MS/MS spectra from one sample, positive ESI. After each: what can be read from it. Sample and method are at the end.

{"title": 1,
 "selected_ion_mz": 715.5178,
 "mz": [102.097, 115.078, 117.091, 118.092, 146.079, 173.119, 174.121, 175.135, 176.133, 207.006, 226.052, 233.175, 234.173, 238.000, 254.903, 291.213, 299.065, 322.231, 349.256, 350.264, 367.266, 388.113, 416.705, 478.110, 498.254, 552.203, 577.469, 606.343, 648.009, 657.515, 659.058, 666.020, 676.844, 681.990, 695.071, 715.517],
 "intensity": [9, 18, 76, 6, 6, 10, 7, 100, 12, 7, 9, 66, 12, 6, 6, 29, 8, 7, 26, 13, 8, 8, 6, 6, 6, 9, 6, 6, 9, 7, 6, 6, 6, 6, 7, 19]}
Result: The ion is C36H75O13+. This scan alone may not settle the call. RT = 5.4 min

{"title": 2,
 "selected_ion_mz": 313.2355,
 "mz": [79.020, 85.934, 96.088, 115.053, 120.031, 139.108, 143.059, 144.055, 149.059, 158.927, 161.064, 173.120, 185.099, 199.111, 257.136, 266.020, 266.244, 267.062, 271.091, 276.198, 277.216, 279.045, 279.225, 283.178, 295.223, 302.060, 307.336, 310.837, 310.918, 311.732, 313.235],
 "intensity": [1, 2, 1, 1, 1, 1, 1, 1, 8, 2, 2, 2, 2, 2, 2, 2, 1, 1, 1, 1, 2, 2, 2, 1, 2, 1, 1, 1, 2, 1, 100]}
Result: Ion formula probably C18H33O4+. This scan alone may not settle the call. RT = 5.5 min

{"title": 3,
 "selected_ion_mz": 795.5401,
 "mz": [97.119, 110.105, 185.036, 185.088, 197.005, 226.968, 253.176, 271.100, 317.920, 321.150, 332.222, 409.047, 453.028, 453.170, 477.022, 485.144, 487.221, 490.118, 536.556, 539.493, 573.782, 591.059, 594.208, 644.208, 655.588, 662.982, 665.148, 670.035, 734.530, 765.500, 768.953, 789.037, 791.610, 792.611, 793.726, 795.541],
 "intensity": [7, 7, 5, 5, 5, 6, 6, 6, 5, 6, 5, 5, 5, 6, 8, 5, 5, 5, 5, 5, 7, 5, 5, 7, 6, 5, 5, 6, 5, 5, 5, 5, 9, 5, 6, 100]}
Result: Ion formula probably C39H80NaO14+. Another ion of the same compound would help confirm this. RT = 5.6 min

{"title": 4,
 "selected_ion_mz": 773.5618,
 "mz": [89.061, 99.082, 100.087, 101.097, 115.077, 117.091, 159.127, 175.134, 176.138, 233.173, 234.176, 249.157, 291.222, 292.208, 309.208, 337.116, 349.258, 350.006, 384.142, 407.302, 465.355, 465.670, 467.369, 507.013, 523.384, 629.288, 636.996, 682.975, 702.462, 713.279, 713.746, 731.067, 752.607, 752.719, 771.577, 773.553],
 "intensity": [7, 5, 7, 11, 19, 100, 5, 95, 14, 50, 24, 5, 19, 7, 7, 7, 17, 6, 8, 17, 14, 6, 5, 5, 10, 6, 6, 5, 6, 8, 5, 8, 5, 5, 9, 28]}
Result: [M+H]+ of C39H80O14; best candidate, uncertain: CC(O)COC(C)COC(C)COC(C)COC(C)COC(C)COC(C)COC(C)COC(C)COC(C)COC(C)COC(C)COC(C)CO. Class: Organooxygen compounds. RT = 5.7 min.
Peaks:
- 101.097 = C6H13O+
- 115.077 = C6H11O2+
- 117.091 = C6H13O2+
- 175.134 = C9H19O3+
- 233.173 = C12H25O4+
- 309.208 = C18H29O4+
- 337.116 = C13H21O10+
- 349.258 = C18H37O6+
- 407.302 = C21H43O7+
- 523.384 = C27H55O9+
Possible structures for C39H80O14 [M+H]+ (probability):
- CC(O)COC(C)COC(C)COC(C)COC(C)COC(C)COC(C)COC(C)COC(C)COC(C)COC(C)COC(C)COC(C)CO: 0.63
- other: 0.37

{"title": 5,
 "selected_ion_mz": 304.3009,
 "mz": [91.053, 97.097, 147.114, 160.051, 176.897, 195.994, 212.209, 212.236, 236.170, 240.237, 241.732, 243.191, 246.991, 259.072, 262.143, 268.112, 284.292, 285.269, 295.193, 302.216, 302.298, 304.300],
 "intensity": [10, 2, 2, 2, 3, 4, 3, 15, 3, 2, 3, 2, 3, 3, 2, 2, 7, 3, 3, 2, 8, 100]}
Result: The ion is C21H38N+. RT = 5.7 min

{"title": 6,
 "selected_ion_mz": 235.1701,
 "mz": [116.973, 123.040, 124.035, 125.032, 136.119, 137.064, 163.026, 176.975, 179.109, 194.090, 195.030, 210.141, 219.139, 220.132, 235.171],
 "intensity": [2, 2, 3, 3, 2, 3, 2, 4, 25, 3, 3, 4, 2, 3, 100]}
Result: C15H23O2+; most likely C15H22O2 as [M+H]+. No structure assigned. RT = 5.7 min

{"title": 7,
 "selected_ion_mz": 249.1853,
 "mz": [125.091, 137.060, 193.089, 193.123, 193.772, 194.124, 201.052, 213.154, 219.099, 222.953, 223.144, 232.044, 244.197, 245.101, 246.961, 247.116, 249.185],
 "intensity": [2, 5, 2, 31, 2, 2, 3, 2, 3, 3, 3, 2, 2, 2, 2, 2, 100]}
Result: Ion formula probably C16H25O2+. This scan alone may not settle the call. RT = 5.8 min.
Peaks:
- 137.060 = C8H9O2+
- 193.123 = C12H17O2+ (loss of C4H8)
- 249.185 = precursor

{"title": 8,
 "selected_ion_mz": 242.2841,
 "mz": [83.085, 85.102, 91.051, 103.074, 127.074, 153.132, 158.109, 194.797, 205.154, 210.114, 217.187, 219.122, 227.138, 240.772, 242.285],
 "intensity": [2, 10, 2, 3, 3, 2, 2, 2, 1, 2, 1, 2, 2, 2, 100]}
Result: The ion is C16H36N+. RT = 5.8 min

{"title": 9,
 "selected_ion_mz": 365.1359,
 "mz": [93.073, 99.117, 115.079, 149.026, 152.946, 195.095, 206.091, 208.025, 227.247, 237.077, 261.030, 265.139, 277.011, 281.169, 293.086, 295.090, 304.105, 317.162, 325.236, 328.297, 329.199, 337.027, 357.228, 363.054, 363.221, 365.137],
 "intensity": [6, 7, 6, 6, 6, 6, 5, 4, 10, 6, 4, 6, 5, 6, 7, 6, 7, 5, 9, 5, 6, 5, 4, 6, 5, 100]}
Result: The ion is C20H22NaO5+. Another ion of the same compound would help confirm this. RT = 5.9 min

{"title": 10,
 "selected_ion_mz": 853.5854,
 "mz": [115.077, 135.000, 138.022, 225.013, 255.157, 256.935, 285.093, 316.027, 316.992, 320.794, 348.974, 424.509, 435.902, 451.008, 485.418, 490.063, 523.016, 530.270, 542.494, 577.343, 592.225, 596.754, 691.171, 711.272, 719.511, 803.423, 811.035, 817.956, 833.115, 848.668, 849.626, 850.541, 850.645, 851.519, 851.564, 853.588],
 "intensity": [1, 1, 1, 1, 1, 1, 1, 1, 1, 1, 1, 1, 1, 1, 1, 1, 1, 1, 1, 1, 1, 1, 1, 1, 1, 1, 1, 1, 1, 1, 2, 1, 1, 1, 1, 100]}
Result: The ion is C42H86NaO15+. Another ion of the same compound would help confirm this. RT = 5.9 min

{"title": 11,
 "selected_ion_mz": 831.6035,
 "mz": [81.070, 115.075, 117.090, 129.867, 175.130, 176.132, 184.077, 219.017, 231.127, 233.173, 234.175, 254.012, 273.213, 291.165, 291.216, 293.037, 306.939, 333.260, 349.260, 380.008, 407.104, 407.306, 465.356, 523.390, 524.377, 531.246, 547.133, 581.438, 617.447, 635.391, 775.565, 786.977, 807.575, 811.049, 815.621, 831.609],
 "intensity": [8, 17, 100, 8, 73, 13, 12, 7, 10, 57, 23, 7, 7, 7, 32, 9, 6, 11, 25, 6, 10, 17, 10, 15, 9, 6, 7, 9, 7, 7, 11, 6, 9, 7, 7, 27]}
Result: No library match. Formula: undetermined. By mass alone: 81.070 C6H9+. RT = 5.9 min

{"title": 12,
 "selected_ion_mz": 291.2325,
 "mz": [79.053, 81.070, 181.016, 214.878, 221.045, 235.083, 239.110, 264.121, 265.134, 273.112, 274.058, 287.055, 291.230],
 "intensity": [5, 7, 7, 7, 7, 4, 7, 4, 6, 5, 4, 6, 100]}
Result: Ion formula probably C19H31O2+. This scan alone may not settle the call. RT = 6.0 min

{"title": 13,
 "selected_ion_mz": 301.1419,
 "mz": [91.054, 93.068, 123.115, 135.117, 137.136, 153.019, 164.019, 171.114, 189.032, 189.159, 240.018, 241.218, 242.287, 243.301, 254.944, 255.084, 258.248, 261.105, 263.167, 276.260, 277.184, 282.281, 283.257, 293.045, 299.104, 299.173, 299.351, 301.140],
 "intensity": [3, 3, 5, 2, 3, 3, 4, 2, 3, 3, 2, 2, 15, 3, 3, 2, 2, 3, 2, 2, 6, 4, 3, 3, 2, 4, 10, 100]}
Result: Ion formula probably C16H22NaO4+. This scan alone may not settle the call. RT = 6.1 min

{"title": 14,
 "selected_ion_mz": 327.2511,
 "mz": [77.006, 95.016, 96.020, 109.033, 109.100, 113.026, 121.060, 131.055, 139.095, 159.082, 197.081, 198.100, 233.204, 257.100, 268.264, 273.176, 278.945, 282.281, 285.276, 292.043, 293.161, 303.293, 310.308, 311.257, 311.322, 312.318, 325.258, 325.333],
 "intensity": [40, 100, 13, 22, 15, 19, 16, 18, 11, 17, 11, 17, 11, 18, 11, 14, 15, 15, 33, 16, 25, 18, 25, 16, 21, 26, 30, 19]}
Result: Ion formula probably C19H35O4+. This scan alone may not settle the call. Some main peaks are unassigned, so the spectrum may be mixed. RT = 6.1 min

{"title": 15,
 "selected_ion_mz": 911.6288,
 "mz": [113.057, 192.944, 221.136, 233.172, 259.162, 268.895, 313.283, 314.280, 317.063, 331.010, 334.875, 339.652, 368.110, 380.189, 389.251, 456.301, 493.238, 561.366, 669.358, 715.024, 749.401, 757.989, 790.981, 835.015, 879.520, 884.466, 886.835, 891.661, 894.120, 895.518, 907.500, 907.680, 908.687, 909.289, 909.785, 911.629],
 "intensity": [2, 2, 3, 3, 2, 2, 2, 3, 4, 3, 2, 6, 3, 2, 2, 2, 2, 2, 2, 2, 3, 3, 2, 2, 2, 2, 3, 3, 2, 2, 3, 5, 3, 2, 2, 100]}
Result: Ion formula probably C45H92NaO16+. Another ion of the same compound would help confirm this. RT = 6.1 min

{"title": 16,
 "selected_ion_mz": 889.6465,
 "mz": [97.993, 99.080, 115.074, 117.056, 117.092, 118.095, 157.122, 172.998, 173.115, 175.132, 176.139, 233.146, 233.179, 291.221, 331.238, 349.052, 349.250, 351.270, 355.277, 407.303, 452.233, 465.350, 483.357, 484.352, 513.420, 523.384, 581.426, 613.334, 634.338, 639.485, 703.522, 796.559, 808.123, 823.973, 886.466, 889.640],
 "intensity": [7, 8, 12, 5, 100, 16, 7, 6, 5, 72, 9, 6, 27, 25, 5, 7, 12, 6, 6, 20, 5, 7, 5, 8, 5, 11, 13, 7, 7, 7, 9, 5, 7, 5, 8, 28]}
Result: [M+H]+ of C45H92O16; best candidate, uncertain: CC(O)COC(C)COC(C)COC(C)COC(C)COC(C)COC(C)COC(C)COC(C)COC(C)COC(C)COC(C)COC(C)COC(C)COC(C)CO. Class: Organooxygen compounds. RT = 6.2 min.
Peaks:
- 99.080 = C6H11O+
- 117.092 = C6H13O2+
- 157.122 = C9H17O2+
- 175.132 = C9H19O3+
- 351.270 = C25H35O+
- 407.303 = C21H43O7+
- 465.350 = C35H45+
- 523.384 = C27H55O9+
- 581.426 = C30H61O10+
- 889.640 = precursor
Possible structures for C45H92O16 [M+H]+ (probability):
- CC(O)COC(C)COC(C)COC(C)COC(C)COC(C)COC(C)COC(C)COC(C)COC(C)COC(C)COC(C)COC(C)COC(C)COC(C)CO: 0.63
- other: 0.37

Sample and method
Instrument: impact
Study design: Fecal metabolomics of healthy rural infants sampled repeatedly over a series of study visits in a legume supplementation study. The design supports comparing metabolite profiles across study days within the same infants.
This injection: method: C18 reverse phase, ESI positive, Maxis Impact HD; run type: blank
Data set: Malawi Legume Study
Tags: Stool, metabolomics
Repository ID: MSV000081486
